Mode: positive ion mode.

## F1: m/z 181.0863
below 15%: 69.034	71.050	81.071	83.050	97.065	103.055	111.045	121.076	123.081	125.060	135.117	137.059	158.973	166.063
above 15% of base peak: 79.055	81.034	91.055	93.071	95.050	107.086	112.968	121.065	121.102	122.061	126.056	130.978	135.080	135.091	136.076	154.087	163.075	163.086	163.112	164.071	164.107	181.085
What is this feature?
Losses from the precursor: CH2O2 to 135.080, C2H4O2 to 121.065, C2H2O3 to 107.086. Low-mass fragments fit 136.076 C8H10NO+, 126.056 C6H8NO2+, 123.081 C8H11O+, 122.061 C7H8NO+, 121.102 C9H13+, 111.045 C6H7O2+, 107.086 C8H11+, 103.055 C8H7+, 97.065 C6H9O+, 95.050 C6H7O+, 93.071 C7H9+, 91.055 C7H7+, 83.050 C5H7O+, 81.071 C6H9+, 81.034 C5H5O+, 79.055 C6H7+, 69.034 C4H5O+. Possible markers: 136.076 (tyrosine immonium), 91.055 (benzyl or tropylium). Eluted at 7.1 min.

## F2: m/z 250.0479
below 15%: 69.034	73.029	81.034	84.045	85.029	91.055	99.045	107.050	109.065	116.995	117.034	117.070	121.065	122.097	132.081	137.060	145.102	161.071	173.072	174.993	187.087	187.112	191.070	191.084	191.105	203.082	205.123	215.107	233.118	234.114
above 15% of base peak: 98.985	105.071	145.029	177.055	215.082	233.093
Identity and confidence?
Low-mass fragments fit 117.034 C8H5O+, 109.065 C7H9O+, 107.050 C7H7O+, 99.045 C5H7O2+, 85.029 C4H5O2+, 81.034 C5H5O+, 73.029 C3H5O2+, 69.034 C4H5O+. Eluted at 7.0 min.

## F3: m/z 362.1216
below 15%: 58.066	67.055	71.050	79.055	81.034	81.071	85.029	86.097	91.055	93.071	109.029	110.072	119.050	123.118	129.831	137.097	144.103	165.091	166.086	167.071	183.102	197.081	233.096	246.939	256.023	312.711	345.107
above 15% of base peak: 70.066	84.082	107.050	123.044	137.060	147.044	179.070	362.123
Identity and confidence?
Tentative composition C16H21NNaO7+. Another ion of the same compound would help confirm this. Confidence 0.75. Eluted at 7.0 min.
Assigned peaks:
  m/z 58.066 C3H8N+
  m/z 70.066 C4H8N+
  m/z 79.055 C6H7+
  m/z 81.034 C5H5O+
  m/z 81.071 C6H9+
  m/z 84.082 C5H10N+
  m/z 85.029 C4H5O2+
  m/z 86.097 C5H12N+
  m/z 91.055 C7H7+
  m/z 93.071 C7H9+
  m/z 107.050 C7H7O+
  m/z 109.029 C6H5O2+
  m/z 119.050 C8H7O+
  m/z 123.044 C7H7O2+
  m/z 123.118 C9H15+
  m/z 137.060 C8H9O2+
  m/z 137.097 C9H13O+
  m/z 144.103 C7H14NO2+
  m/z 147.044 C9H7O2+
  m/z 165.091 C10H13O2+
  m/z 167.071 C9H11O3+
  m/z 179.070 C10H11O3+
  m/z 183.102 C10H15O3+
  m/z 197.081 C10H13O4+
  m/z 362.123 C16H21NNaO7+ (precursor)

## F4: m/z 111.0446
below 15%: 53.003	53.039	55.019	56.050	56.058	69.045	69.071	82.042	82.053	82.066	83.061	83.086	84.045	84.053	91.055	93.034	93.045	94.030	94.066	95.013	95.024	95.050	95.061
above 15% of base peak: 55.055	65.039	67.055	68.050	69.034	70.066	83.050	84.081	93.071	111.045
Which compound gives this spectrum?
Losses from the precursor: CO to 83.050, C2H2O to 69.034, CO2 to 67.055, CH2O2 to 65.039. Low-mass fragments fit 95.050 C6H7O+, 93.034 C6H5O+, 83.050 C5H7O+, 69.045 C3H5N2+. Eluted at 7.0 min.

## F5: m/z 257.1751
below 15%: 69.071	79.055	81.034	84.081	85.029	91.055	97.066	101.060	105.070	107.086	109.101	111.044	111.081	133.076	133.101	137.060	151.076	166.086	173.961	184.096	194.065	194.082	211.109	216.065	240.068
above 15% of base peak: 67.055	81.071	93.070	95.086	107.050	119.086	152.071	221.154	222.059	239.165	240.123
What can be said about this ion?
Likely formula C14H24O4 ([M+H]+, ion C14H25O4+). Confidence 0.89. Eluted at 7.0 min.
Assigned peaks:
  m/z 67.055 C5H7+
  m/z 69.071 C5H9+
  m/z 79.055 C6H7+
  m/z 81.034 C5H5O+
  m/z 81.071 C6H9+
  m/z 85.029 C4H5O2+
  m/z 91.055 C7H7+
  m/z 93.070 C7H9+
  m/z 95.086 C7H11+
  m/z 97.066 C6H9O+
  m/z 101.060 C5H9O2+
  m/z 105.070 C8H9+
  m/z 107.050 C7H7O+
  m/z 107.086 C8H11+
  m/z 109.101 C8H13+
  m/z 111.044 C6H7O2+
  m/z 111.081 C7H11O+
  m/z 119.086 C9H11+
  m/z 133.101 C10H13+
  m/z 137.060 C8H9O2+
  m/z 221.154 C14H21O2+
  m/z 239.165 C14H23O3+

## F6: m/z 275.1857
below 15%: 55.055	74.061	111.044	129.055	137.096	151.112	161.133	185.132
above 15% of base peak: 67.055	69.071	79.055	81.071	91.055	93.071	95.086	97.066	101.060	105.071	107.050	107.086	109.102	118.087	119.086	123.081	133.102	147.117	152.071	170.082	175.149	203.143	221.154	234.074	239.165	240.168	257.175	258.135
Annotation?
Likely formula C14H26O5 ([M+H]+, ion C14H27O5+). Confidence 0.85. Eluted at 7.0 min.
Assigned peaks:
  m/z 55.055 C4H7+
  m/z 67.055 C5H7+
  m/z 69.071 C5H9+
  m/z 79.055 C6H7+
  m/z 81.071 C6H9+
  m/z 91.055 C7H7+
  m/z 93.071 C7H9+
  m/z 95.086 C7H11+
  m/z 97.066 C6H9O+
  m/z 101.060 C5H9O2+
  m/z 105.071 C8H9+
  m/z 107.050 C7H7O+
  m/z 107.086 C8H11+
  m/z 109.102 C8H13+
  m/z 111.044 C6H7O2+
  m/z 119.086 C9H11+
  m/z 123.081 C8H11O+
  m/z 129.055 C6H9O3+
  m/z 133.102 C10H13+
  m/z 137.096 C9H13O+
  m/z 147.117 C11H15+
  m/z 151.112 C10H15O+
  m/z 161.133 C12H17+
  m/z 175.149 C13H19+
  m/z 221.154 C14H21O2+
  m/z 239.165 C14H23O3+
  m/z 257.175 C14H25O4+

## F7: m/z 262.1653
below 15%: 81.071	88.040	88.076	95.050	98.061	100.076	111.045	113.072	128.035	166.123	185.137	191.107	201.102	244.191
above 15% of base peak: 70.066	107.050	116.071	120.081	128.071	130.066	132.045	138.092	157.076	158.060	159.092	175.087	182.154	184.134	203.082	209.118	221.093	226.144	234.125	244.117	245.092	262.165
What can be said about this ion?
Tentative composition C12H24NO5+. This scan alone may not settle the call. Eluted at 7.0 min.

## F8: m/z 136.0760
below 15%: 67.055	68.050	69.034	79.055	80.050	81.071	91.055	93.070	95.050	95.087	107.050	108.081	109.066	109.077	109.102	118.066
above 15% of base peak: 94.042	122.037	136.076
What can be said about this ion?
Ion formula C8H10NO+; adduct and structure open. Eluted at 7.0 min.

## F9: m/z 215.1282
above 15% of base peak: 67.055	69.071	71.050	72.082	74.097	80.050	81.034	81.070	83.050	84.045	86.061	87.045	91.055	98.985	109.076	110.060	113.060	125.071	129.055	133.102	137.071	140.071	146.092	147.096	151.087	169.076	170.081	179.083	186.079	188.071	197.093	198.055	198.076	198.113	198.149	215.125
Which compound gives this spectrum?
Losses from the precursor: C6H10O4 to 69.071. Low-mass fragments fit 140.071 C7H10NO2+, 129.055 C6H9O3+, 113.060 C6H9O2+, 109.076 C6H9N2+, 87.045 C4H7O2+, 83.050 C5H7O+, 81.070 C6H9+, 81.034 C5H5O+, 80.050 C5H6N+, 74.097 C4H12N+, 72.082 C4H10N+, 71.050 C4H7O+, 69.071 C5H9+, 67.055 C5H7+. Eluted at 7.0 min.

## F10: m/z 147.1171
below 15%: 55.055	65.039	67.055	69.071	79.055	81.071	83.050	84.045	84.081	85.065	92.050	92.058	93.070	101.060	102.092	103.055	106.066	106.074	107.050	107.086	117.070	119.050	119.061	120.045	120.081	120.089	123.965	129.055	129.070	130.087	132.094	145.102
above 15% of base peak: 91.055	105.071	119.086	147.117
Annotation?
Losses from the precursor: C2H4 to 119.086, C3H6 to 105.071, C4H8 to 91.055, C5H8 to 79.055. Low-mass fragments fit 145.102 C11H13+, 119.086 C9H11+, 117.070 C9H9+, 107.086 C8H11+, 105.071 C8H9+, 93.070 C7H9+, 91.055 C7H7+, 81.071 C6H9+, 79.055 C6H7+, 69.071 C5H9+. Possible markers: 91.055 (benzyl or tropylium). Eluted at 7.1 min.

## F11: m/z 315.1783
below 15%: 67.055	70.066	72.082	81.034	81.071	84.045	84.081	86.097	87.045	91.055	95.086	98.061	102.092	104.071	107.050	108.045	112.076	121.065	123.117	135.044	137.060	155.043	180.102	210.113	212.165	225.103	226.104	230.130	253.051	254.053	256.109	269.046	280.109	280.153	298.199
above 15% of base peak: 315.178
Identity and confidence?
Low-mass fragments fit 121.065 C8H9O+, 112.076 C6H10NO+, 108.045 C6H6NO+, 107.050 C7H7O+, 104.071 C4H10NO2+, 102.092 C5H12NO+, 98.061 C5H8NO+, 95.086 C7H11+, 91.055 C7H7+, 87.045 C4H7O2+, 86.097 C5H12N+, 84.081 C5H10N+, 84.045 C4H6NO+, 81.071 C6H9+, 81.034 C5H5O+, 70.066 C4H8N+, 67.055 C5H7+. Possible markers: 86.097 (leucine or isoleucine immonium), 70.066 (proline immonium). Eluted at 7.0 min.

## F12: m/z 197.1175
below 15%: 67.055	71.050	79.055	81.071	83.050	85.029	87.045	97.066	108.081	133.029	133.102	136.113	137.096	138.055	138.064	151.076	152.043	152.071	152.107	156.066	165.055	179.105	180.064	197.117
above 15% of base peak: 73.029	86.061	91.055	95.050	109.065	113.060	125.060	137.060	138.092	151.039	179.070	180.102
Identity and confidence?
Likely formula C11H16O3 ([M+H]+, ion C11H17O3+). Eluted at 7.0 min.

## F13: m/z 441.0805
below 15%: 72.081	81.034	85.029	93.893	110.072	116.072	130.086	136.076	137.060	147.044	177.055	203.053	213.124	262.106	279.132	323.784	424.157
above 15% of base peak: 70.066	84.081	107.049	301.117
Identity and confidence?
Low-mass fragments fit 137.060 C8H9O2+, 136.076 C8H10NO+, 116.072 C5H10NO2+, 110.072 C5H8N3+, 107.049 C7H7O+, 85.029 C4H5O2+, 84.081 C5H10N+, 81.034 C5H5O+, 72.081 C4H10N+, 70.066 C4H8N+. Possible markers: 84.081 (lysine or pipecolate immonium), 70.066 (proline immonium). Eluted at 7.0 min.

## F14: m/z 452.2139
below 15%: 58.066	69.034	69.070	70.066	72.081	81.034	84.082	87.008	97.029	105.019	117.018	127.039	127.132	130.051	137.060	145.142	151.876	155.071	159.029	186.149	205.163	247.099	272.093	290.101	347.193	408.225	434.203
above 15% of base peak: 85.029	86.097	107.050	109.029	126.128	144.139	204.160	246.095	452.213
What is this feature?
Tentative composition C19H34NO11+. Another ion of the same compound would help confirm this. Confidence 0.69. Eluted at 7.0 min.
Assigned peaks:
  m/z 58.066 C3H8N+
  m/z 69.034 C4H5O+
  m/z 69.070 C5H9+
  m/z 81.034 C5H5O+
  m/z 84.082 C5H10N+
  m/z 85.029 C4H5O2+
  m/z 86.097 C5H12N+
  m/z 87.008 C3H3O3+
  m/z 97.029 C5H5O2+
  m/z 105.019 C3H5O4+
  m/z 107.050 C7H7O+
  m/z 109.029 C6H5O2+
  m/z 126.128 C8H16N+
  m/z 127.039 C6H7O3+
  m/z 144.139 C8H18NO+
  m/z 186.149 C10H20NO2+
  m/z 204.160 C10H22NO3+
  m/z 452.213 C19H34NO11+ (precursor)

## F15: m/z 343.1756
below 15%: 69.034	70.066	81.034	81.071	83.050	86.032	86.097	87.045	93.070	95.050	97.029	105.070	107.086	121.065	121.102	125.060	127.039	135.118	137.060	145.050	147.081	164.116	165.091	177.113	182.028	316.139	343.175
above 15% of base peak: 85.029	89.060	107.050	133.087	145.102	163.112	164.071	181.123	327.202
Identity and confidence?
Likely formula C17H26O7 ([M+H]+, ion C17H27O7+). Confidence 0.70. Eluted at 7.1 min.
Assigned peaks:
  m/z 69.034 C4H5O+
  m/z 81.034 C5H5O+
  m/z 81.071 C6H9+
  m/z 83.050 C5H7O+
  m/z 85.029 C4H5O2+
  m/z 87.045 C4H7O2+
  m/z 89.060 C4H9O2+
  m/z 93.070 C7H9+
  m/z 95.050 C6H7O+
  m/z 97.029 C5H5O2+
  m/z 105.070 C8H9+
  m/z 107.050 C7H7O+
  m/z 107.086 C8H11+
  m/z 121.065 C8H9O+
  m/z 121.102 C9H13+
  m/z 125.060 C7H9O2+
  m/z 127.039 C6H7O3+
  m/z 133.087 C6H13O3+
  m/z 135.118 C10H15+
  m/z 137.060 C8H9O2+
  m/z 145.050 C6H9O4+
  m/z 145.102 C11H13+
  m/z 147.081 C10H11O+
  m/z 163.112 C11H15O+
  m/z 165.091 C10H13O2+
  m/z 177.113 C8H17O4+
  m/z 181.123 C11H17O2+
  m/z 343.175 C17H27O7+ (precursor)
Candidates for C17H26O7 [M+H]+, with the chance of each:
  Jasmolone glucoside, CCC=CCC1=C(C)C(OC2OC(CO)C(O)C(O)C2O)CC1=O (13%)
  none of these (87%)

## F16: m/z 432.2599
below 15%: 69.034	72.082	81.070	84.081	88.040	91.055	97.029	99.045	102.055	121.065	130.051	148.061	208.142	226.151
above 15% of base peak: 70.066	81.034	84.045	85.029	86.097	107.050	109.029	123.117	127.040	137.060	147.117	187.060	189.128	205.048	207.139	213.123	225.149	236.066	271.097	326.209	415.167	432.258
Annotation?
Low-mass fragments fit 130.051 C5H8NO3+, 127.040 C6H7O3+, 123.117 C9H15+, 121.065 C8H9O+, 109.029 C6H5O2+, 107.050 C7H7O+, 102.055 C4H8NO2+, 99.045 C5H7O2+, 97.029 C5H5O2+, 91.055 C7H7+, 88.040 C3H6NO2+, 86.097 C5H12N+, 85.029 C4H5O2+, 84.081 C5H10N+, 84.045 C4H6NO+, 81.070 C6H9+, 81.034 C5H5O+, 69.034 C4H5O+. Possible markers: 86.097 (leucine or isoleucine immonium), 84.081 (lysine or pipecolate immonium), 84.045 (glutamate or glutamine fragment). Eluted at 7.0 min.

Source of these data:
Organism: Cyrtopodium glutiniferum
Mass spectrometer: Q Exactive Plus
Preparation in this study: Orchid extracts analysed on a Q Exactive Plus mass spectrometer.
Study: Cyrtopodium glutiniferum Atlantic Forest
